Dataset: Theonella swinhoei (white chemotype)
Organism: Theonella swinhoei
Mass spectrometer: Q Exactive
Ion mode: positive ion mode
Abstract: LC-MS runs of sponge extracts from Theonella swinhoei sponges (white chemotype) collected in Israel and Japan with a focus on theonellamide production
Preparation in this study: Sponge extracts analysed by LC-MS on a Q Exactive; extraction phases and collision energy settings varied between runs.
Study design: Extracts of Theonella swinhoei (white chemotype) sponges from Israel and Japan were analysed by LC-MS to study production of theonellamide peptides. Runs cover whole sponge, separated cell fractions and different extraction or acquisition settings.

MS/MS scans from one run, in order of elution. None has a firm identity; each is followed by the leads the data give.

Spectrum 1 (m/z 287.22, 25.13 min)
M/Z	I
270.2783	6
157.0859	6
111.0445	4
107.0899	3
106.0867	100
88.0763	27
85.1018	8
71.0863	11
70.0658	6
By mass alone: 85.1018 C6H13+, 71.0863 C5H11+, 70.0658 C4H8N+. No formula scored well. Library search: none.

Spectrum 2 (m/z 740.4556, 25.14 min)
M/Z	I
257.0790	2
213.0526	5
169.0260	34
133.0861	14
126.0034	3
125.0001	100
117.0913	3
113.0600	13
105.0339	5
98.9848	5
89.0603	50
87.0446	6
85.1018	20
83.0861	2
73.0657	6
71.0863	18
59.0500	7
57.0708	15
By mass alone: 113.0600 C6H9O2+, 89.0603 C4H9O2+, 87.0446 C4H7O2+, 85.1018 C6H13+, 73.0657 C4H9O+, 71.0863 C5H11+, 59.0500 C3H7O+, 57.0708 C4H9+. Often a marker: 89.0603 (polyethylene glycol unit); isomers are possible. No formula scored well. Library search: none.

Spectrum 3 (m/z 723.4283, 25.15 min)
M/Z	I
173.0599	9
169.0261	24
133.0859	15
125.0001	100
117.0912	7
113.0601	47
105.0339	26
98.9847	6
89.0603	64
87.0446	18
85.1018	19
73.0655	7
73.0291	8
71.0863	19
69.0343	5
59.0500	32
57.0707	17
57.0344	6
By mass alone: 117.0912 C6H13O2+, 113.0601 C6H9O2+, 89.0603 C4H9O2+, 87.0446 C4H7O2+, 85.1018 C6H13+, 73.0655 C4H9O+, 73.0291 C3H5O2+, 71.0863 C5H11+, 59.0500 C3H7O+, 57.0707 C4H9+. Often a marker: 89.0603 (polyethylene glycol unit); isomers are possible. No formula scored well. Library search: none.

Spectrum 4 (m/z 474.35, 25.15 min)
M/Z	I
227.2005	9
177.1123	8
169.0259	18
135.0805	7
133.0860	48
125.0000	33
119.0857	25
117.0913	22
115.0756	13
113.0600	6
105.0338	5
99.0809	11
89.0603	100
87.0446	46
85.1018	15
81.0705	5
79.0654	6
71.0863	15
By mass alone: 119.0857 C9H11+, 117.0913 C6H13O2+, 115.0756 C6H11O2+, 113.0600 C6H9O2+, 99.0809 C6H11O+, 89.0603 C4H9O2+, 87.0446 C4H7O2+, 85.1018 C6H13+, 81.0705 C6H9+, 71.0863 C5H11+. Often a marker: 89.0603 (polyethylene glycol unit); isomers are possible. No formula scored well. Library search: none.

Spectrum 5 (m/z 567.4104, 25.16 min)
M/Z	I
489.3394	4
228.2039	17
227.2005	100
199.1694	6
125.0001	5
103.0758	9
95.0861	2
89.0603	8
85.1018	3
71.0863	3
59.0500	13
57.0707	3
By mass alone: 103.0758 C5H11O2+, 89.0603 C4H9O2+, 59.0500 C3H7O+. No formula scored well. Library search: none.

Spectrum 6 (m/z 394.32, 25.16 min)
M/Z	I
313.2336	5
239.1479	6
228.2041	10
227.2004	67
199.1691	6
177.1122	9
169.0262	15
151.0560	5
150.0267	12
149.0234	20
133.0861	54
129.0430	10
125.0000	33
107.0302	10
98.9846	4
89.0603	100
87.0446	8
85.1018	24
By mass alone: 89.0603 C4H9O2+, 87.0446 C4H7O2+, 85.1018 C6H13+. Often a marker: 89.0603 (polyethylene glycol unit); isomers are possible. No formula scored well. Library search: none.

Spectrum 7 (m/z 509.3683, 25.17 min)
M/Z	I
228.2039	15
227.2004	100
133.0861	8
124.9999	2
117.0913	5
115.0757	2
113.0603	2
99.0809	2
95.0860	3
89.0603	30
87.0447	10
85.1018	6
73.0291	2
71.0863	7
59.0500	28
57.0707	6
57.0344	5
By mass alone: 89.0603 C4H9O2+, 87.0447 C4H7O2+, 85.1018 C6H13+, 71.0863 C5H11+, 59.0500 C3H7O+, 57.0707 C4H9+. Often a marker: 89.0603 (polyethylene glycol unit); isomers are possible. No formula scored well. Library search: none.

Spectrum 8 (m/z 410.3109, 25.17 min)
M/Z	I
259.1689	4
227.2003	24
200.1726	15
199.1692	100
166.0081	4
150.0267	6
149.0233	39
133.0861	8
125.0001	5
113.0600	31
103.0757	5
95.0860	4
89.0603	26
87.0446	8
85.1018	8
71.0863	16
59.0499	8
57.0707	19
By mass alone: 113.0600 C6H9O2+, 103.0757 C5H11O2+, 89.0603 C4H9O2+, 87.0446 C4H7O2+, 85.1018 C6H13+, 71.0863 C5H11+, 59.0499 C3H7O+, 57.0707 C4H9+. Often a marker: 89.0603 (polyethylene glycol unit); isomers are possible. No formula scored well. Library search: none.

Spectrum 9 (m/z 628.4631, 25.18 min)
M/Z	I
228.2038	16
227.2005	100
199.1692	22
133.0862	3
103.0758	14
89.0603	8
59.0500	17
By mass alone: 103.0758 C5H11O2+, 89.0603 C4H9O2+, 59.0500 C3H7O+. No formula scored well. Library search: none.

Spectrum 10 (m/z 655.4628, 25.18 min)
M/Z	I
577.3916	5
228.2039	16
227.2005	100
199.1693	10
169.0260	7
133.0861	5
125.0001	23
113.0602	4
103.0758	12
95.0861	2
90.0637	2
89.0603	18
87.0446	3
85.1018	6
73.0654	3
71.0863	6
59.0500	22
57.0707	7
By mass alone: 103.0758 C5H11O2+, 89.0603 C4H9O2+, 85.1018 C6H13+, 71.0863 C5H11+, 59.0500 C3H7O+, 57.0707 C4H9+. Often a marker: 89.0603 (polyethylene glycol unit); isomers are possible. No formula scored well. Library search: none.

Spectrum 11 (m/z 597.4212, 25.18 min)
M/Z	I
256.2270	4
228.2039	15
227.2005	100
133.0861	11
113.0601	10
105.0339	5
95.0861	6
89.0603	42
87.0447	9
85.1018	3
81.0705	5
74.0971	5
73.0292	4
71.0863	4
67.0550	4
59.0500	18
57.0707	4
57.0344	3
By mass alone: 113.0601 C6H9O2+, 95.0861 C7H11+, 89.0603 C4H9O2+, 87.0447 C4H7O2+, 81.0705 C6H9+, 59.0500 C3H7O+. Often a marker: 89.0603 (polyethylene glycol unit); isomers are possible. No formula scored well. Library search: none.

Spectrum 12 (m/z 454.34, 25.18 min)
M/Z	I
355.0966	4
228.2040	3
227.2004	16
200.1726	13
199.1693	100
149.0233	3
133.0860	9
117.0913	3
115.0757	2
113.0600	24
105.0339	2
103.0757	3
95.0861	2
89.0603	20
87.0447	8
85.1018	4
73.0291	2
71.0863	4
By mass alone: 113.0600 C6H9O2+, 89.0603 C4H9O2+, 87.0447 C4H7O2+. Often a marker: 89.0603 (polyethylene glycol unit); isomers are possible. No formula scored well. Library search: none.

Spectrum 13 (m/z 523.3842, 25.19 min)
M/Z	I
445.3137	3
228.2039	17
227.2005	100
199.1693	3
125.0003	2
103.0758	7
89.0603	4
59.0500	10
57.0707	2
By mass alone: 103.0758 C5H11O2+, 59.0500 C3H7O+. No formula scored well. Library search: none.

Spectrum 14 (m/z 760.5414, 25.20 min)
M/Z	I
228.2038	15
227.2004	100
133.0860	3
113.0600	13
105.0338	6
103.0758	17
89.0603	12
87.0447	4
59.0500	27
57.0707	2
By mass alone: 113.0600 C6H9O2+, 103.0758 C5H11O2+, 89.0603 C4H9O2+, 59.0500 C3H7O+. No formula scored well. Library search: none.

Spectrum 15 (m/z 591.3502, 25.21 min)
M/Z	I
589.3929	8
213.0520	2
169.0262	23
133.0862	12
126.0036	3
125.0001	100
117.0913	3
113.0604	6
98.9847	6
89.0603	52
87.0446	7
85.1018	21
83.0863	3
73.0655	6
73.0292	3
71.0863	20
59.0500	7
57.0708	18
By mass alone: 113.0604 C6H9O2+, 89.0603 C4H9O2+, 87.0446 C4H7O2+, 85.1018 C6H13+, 73.0655 C4H9O+, 71.0863 C5H11+, 59.0500 C3H7O+, 57.0708 C4H9+. Often a marker: 89.0603 (polyethylene glycol unit); isomers are possible. No formula scored well. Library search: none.
